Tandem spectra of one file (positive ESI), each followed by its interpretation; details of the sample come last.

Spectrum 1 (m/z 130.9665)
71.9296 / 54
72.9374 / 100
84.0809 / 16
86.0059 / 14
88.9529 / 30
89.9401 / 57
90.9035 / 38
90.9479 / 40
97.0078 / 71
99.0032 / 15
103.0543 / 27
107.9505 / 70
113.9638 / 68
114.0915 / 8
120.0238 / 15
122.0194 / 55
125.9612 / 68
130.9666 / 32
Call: Probably not a sample metabolite as such: iron adduct ion, FeC2H5NO2+. Estimated probability 0.97. RT 3.0 min.

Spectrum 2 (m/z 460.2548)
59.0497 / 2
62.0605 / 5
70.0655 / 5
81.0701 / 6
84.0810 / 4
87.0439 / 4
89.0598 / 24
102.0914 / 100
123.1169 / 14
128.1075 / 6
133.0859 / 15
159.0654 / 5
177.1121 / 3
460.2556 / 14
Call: Ranked ion formulas (unconfirmed): C22H38NO9+ 0.81. If C22H38NO9+: assigned ions: 159.0654 C7H11O4+, 133.0859 C6H13O3+, 123.1169 C9H15+, 89.0598 C4H9O2+, 81.0701 C6H9+. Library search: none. RT 3.1 min.

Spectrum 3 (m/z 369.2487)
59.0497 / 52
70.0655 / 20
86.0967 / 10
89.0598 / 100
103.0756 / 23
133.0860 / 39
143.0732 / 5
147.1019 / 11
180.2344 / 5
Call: Fragments with one fitting formula: 147.1019 C7H15O3+, 133.0860 C6H13O3+, 103.0756 C5H11O2+, 89.0598 C4H9O2+, 86.0967 C5H12N+, 70.0655 C4H8N+, 59.0497 C3H7O+. Often a marker: 133.0860 (polyethylene glycol unit), 89.0598 (polyethylene glycol unit), 70.0655 (proline immonium); isomers are possible. Ranked ion formulas (unconfirmed): C18H33N4O4+ 0.08. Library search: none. RT 3.1 min.

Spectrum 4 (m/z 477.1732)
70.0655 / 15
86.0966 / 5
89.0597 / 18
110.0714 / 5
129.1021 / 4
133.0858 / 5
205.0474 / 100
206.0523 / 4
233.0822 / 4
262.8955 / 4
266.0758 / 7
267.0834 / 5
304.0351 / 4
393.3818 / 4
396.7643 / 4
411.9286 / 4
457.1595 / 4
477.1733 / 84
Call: Fragments with one fitting formula: 133.0858 C6H13O3+, 89.0597 C4H9O2+, 86.0966 C5H12N+, 70.0655 C4H8N+. Often a marker: 89.0597 (polyethylene glycol unit), 70.0655 (proline immonium); isomers are possible. No formula scored well. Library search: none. RT 3.1 min.

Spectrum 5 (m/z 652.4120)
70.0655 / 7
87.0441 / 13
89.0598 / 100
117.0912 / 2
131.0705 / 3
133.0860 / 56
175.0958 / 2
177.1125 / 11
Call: Tentative composition C28H62NO15+. Class: Organooxygen compounds. Estimated probability 0.90. RT 3.1 min.
Assigned peaks: m/z 87.0441 C4H7O2+; m/z 89.0598 C4H9O2+; m/z 133.0860 C6H13O3+; m/z 177.1125 C8H17O4+

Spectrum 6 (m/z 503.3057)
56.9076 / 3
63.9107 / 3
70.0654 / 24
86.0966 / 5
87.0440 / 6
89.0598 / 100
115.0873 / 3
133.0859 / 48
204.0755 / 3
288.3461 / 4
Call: Fragments with one fitting formula: 133.0859 C6H13O3+, 89.0598 C4H9O2+, 87.0440 C4H7O2+, 86.0966 C5H12N+, 70.0654 C4H8N+. Often a marker: 133.0859 (polyethylene glycol unit), 89.0598 (polyethylene glycol unit), 70.0654 (proline immonium); isomers are possible. No formula scored well. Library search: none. RT 3.2 min.

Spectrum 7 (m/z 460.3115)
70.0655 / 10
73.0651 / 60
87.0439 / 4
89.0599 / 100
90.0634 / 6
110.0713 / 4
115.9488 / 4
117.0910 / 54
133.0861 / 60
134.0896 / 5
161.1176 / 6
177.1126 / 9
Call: Likely PEG-10EO, CCOCCOCCOCCOCCOCCOCCOCCOCCOCCO (C20H42O10, [M+NH4]+). Class: Organooxygen compounds. Estimated probability 0.74. RT 3.2 min.
Ranked candidates for C20H42O10 [M+NH4]+: PEG-10EO, CCOCCOCCOCCOCCOCCOCCOCCOCCOCCO (0.74); something else (0.26)
Assigned peaks: m/z 73.0651 C4H9O+ (*CCOCC); m/z 87.0439 C4H7O2+; m/z 89.0599 C4H9O2+; m/z 117.0910 C6H13O2+ (*CCOCCOCC); m/z 133.0861 C6H13O3+; m/z 161.1176 C8H17O3+ (*CCOCCOCCOCC); m/z 177.1126 C8H17O4+

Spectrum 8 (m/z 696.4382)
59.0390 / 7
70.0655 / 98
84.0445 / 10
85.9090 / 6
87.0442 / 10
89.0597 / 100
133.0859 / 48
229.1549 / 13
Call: Tentative composition C30H66NO16+. Estimated probability 0.67. RT 3.2 min.
Assigned peaks: m/z 87.0442 C4H7O2+; m/z 89.0597 C4H9O2+; m/z 133.0859 C6H13O3+

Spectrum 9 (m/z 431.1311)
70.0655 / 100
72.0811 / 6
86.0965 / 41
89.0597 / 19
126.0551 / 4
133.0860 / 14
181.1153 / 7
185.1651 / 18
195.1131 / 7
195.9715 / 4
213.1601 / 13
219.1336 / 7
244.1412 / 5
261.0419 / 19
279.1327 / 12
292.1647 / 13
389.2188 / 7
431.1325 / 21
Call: Fragments with one fitting formula: 133.0860 C6H13O3+, 89.0597 C4H9O2+, 86.0965 C5H12N+, 72.0811 C4H10N+, 70.0655 C4H8N+. Often a marker: 89.0597 (polyethylene glycol unit), 86.0965 (leucine or isoleucine immonium), 70.0655 (proline immonium); isomers are possible. No formula scored well. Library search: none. RT 3.2 min.

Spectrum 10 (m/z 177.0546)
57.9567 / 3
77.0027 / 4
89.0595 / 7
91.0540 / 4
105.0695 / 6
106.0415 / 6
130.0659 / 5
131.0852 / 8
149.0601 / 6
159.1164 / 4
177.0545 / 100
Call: Tentative composition C10H9O3+. Estimated probability 0.80. RT 3.2 min.
Ranked candidates for C10H8O3 [M+H]+: 4-oxo-1H-isochromene-1-carbaldehyde, O=CC1OCC(=O)c2ccccc21 (0.14); 7-methoxy-2-benzofuran-5-carbaldehyde, COc1cc(C=O)cc2cocc12 (0.06); something else (0.80)
Assigned peaks: m/z 91.0540 C7H7+ (C3H2O3 lost); m/z 105.0695 C8H9+ (C2O3 lost); m/z 106.0415 C7H6O+•; m/z 149.0601 C9H9O2+ (CO lost); m/z 177.0545 precursor

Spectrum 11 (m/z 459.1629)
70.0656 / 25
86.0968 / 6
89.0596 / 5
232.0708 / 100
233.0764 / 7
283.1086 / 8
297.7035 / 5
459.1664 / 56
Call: Fragments with one fitting formula: 86.0968 C5H12N+, 70.0656 C4H8N+. Often a marker: 70.0656 (proline immonium); isomers are possible. No formula scored well. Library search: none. RT 3.3 min.

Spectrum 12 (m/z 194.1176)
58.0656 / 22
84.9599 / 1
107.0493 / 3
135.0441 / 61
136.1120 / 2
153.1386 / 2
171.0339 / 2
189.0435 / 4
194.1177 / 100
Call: Tentatively (4-carboxyphenyl)methyl-trimethylazanium, C[N+](C)(C)Cc1ccc(C(=O)O)cc1 (C11H16NO2, [M]+). Estimated probability 0.57. RT 3.3 min.
Ranked candidates for C11H16NO2 [M]+: (4-carboxyphenyl)methyl-trimethylazanium, C[N+](C)(C)Cc1ccc(C(=O)O)cc1 (0.57); (3-carboxyphenyl)methyl-trimethylazanium, C[N+](C)(C)Cc1cccc(C(=O)O)c1 (0.06); something else (0.37)
Assigned peaks: m/z 58.0656 C3H8N+; m/z 107.0493 C7H7O+ (C4H9NO lost); m/z 135.0441 C8H7O2+ (C3H9N lost); m/z 194.1177 precursor

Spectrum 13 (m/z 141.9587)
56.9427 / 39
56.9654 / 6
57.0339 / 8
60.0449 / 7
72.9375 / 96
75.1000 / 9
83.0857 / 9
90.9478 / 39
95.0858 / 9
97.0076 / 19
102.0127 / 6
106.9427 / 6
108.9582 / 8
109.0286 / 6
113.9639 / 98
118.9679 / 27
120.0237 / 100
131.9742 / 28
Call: Reads as inorganic or metal-containing ion. Estimated probability 0.80. RT 3.3 min.

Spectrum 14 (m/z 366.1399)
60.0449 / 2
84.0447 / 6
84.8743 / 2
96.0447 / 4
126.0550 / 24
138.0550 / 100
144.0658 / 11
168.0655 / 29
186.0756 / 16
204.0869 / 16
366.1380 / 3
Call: [M+H-H2O]+ of C14H25NO11; a weak lead is Gal.beta.1-4GlcNAc, CC(=O)NC1C(O)OC(CO)C(OC2OC(CO)C(O)C(O)C2O)C1O or something close to it. Class: Organooxygen compounds. Estimated probability 0.66. RT 3.4 min.
Ranked candidates for C14H25NO11 [M+H-H2O]+: Gal.beta.1-4GlcNAc, CC(=O)NC1C(O)OC(CO)C(OC2OC(CO)C(O)C(O)C2O)C1O (0.66); Glycan Lacto-N-biose, CC(=O)NC1C(O)OC(CO)C(O)C1OC1OC(CO)C(O)C(O)C1O (0.06); something else (0.28)
Assigned peaks: m/z 84.0447 C4H6NO+; m/z 126.0550 C6H8NO2+; m/z 138.0550 C7H8NO2+; m/z 144.0658 C6H10NO3+; m/z 168.0655 C8H10NO3+; m/z 186.0756 C8H12NO4+; m/z 204.0869 C8H14NO5+; m/z 366.1380 precursor

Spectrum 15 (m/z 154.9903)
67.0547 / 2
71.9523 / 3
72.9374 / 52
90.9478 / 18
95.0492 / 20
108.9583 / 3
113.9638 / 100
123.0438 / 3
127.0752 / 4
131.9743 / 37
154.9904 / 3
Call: Reads as inorganic or metal-containing ion. Estimated probability 0.80. RT 3.4 min.

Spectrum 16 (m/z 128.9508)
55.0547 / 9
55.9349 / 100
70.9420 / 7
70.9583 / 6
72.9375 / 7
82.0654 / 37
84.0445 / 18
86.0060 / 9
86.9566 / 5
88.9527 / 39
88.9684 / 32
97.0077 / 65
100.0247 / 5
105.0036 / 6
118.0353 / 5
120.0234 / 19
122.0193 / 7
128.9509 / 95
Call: Reads as inorganic or metal-containing ion. Estimated probability 0.80. RT 3.5 min.

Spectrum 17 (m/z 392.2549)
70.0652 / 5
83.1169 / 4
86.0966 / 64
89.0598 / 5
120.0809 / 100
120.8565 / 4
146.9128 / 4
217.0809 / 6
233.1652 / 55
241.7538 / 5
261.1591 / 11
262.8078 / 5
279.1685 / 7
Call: [M+H]+ of C21H33N3O4; a weak lead is Phe-Leu-Ile, CCC(C)C(NC(=O)C(CC(C)C)NC(=O)C(N)Cc1ccccc1)C(=O)O or something close to it. Class: Polypeptides. Estimated probability 0.52. RT 3.5 min.
Assigned peaks: m/z 70.0652 C4H8N+; m/z 86.0966 C5H12N+; m/z 120.0809 C8H10N+; m/z 233.1652 C14H21N2O+; m/z 261.1591 C15H21N2O2+

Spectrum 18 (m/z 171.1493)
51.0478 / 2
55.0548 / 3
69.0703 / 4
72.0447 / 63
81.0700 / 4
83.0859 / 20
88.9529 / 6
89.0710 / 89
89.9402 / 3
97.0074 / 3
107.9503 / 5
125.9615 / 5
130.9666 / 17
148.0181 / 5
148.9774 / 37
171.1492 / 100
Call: Ion C9H19N2O+, likely [M+H]+ of C9H18N2O; structure open. Estimated probability 0.88. RT 3.5 min.
Ranked candidates for C9H18N2O [M+H]+: 3-Cyclohexyl-1,1-dimethylurea, CN(C)C(=O)NC1CCCCC1 (0.49); something else (0.51)
Assigned peaks: m/z 69.0703 C5H9+; m/z 72.0447 C3H6NO+ (C6H13N lost); m/z 81.0700 C6H9+ (C3H10N2O lost); m/z 83.0859 C6H11+ (C3H8N2O lost); m/z 89.0710 C3H9N2O+ (C6H10 lost); m/z 171.1492 precursor

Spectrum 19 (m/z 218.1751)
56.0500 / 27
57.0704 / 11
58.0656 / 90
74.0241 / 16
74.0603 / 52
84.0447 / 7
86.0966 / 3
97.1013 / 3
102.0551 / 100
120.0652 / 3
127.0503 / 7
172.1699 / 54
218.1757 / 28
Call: Tentatively 2-amino-4-heptoxybutanoic acid, CCCCCCCOCCC(N)C(=O)O (C11H23NO3, [M+H]+). Class: Carboxylic acids and derivatives. Estimated probability 0.62. RT 3.6 min.
Ranked candidates for C11H23NO3 [M+H]+: 2-amino-4-heptoxybutanoic acid, CCCCCCCOCCC(N)C(=O)O (0.62); something else (0.38)
Assigned peaks: m/z 56.0500 C3H6N+; m/z 57.0704 C4H9+; m/z 58.0656 C3H8N+; m/z 74.0241 C2H4NO2+; m/z 74.0603 C3H8NO+; m/z 84.0447 C4H6NO+; m/z 102.0551 C4H8NO2+; m/z 172.1699 C10H22NO+ (CH2O2 lost); m/z 218.1757 precursor

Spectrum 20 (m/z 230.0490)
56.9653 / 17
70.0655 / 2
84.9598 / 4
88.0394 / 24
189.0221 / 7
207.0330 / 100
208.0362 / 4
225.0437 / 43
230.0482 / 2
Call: Reads as siloxane background ion. Estimated probability 0.95. RT 3.7 min.

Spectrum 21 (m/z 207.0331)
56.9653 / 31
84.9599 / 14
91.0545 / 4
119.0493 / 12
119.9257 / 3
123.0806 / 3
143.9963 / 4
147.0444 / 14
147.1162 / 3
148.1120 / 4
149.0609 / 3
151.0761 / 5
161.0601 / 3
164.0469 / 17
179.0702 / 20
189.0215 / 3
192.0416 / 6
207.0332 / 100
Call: Probably not a sample metabolite as such: calcium adduct ion, CaC9H11O3+. Estimated probability 0.61. RT 3.7 min.

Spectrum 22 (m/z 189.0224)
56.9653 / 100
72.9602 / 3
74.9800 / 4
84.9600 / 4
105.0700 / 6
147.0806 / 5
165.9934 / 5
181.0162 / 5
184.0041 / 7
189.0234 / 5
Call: Reads as inorganic or metal-containing ion. Estimated probability 0.80. RT 3.7 min.

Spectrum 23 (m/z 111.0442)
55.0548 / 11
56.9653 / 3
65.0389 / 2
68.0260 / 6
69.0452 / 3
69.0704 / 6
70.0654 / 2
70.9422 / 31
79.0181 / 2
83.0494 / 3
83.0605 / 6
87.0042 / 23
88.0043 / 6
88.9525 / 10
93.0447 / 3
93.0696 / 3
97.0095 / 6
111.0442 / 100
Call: Ion C6H7O2+, likely [M+H]+ of C6H6O2; structure open. RT 3.7 min.

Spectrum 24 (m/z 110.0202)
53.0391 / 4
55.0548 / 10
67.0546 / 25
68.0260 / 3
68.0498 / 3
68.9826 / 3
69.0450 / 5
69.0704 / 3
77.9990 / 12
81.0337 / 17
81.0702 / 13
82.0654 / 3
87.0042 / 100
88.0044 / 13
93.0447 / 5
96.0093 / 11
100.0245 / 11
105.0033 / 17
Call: Probably not a sample metabolite as such: magnesium adduct ion, MgC2H4N3O+. This scan alone may not settle the call. Estimated probability 0.89. RT 3.7 min.

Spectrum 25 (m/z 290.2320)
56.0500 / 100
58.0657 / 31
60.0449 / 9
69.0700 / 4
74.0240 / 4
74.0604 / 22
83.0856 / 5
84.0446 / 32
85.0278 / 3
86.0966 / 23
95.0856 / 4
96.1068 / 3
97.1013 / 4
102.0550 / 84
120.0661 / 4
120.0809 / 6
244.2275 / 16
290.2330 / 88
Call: Ion C15H32NO4+, likely [M+H]+ of C15H31NO4; structure open. Estimated probability 0.88. RT 3.7 min.
Assigned peaks: m/z 56.0500 C3H6N+; m/z 58.0657 C3H8N+; m/z 60.0449 C2H6NO+; m/z 74.0240 C2H4NO2+; m/z 74.0604 C3H8NO+; m/z 83.0856 C6H11+; m/z 84.0446 C4H6NO+; m/z 86.0966 C5H12N+; m/z 97.1013 C7H13+; m/z 102.0550 C4H8NO2+; m/z 120.0661 C4H10NO3+; m/z 120.0809 C8H10N+; m/z 244.2275 C14H30NO2+ (CH2O2 lost); m/z 290.2330 precursor

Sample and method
Organism or sample type: Homo sapiens
Acquired on: Q Exactive
Sample: material: saliva; time: 12:00 h; extract: 80% methanol
Title: SEED - Saliva Dataset
